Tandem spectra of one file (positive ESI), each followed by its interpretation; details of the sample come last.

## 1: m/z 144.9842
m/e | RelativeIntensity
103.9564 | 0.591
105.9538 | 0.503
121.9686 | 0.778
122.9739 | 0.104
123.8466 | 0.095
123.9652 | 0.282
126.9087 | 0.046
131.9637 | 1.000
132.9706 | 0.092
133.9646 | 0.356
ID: Reads as inorganic or metal-containing ion. Observed at 8.8 min.

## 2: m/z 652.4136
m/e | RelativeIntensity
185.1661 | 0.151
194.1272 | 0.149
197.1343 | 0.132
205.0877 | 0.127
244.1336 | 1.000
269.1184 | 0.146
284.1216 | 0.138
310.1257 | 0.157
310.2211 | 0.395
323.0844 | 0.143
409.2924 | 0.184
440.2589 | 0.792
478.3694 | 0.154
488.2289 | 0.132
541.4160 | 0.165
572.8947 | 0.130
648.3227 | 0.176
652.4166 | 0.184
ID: Best ion formula, uncertain: C28H62NO15+. This scan alone may not settle the call. Observed at 2.6 min.

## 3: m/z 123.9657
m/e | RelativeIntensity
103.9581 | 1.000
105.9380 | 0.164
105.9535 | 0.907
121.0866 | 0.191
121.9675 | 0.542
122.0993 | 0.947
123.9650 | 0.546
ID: Reads as inorganic or metal-containing ion. Observed at 9.5 min.

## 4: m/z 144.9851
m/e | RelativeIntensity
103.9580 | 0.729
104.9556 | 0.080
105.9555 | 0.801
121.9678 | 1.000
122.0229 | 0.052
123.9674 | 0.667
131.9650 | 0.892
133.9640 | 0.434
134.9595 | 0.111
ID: Reads as inorganic or metal-containing ion. Observed at 9.0 min.

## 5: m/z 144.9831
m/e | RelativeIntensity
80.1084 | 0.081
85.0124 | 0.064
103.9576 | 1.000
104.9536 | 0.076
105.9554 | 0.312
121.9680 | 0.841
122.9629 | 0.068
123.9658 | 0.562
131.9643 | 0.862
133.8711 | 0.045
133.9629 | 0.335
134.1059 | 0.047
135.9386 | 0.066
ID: Reads as inorganic or metal-containing ion. Observed at 9.0 min.

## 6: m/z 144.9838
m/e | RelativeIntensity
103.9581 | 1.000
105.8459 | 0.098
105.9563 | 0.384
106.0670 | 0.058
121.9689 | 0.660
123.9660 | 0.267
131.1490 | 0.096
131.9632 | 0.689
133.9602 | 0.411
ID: Reads as inorganic or metal-containing ion. Observed at 8.8 min.

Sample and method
Study organism: Homo sapiens
MS platform: maXis
Study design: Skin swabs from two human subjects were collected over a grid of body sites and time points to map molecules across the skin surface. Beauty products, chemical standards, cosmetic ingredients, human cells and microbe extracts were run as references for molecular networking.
Medium: LAC
Dataset: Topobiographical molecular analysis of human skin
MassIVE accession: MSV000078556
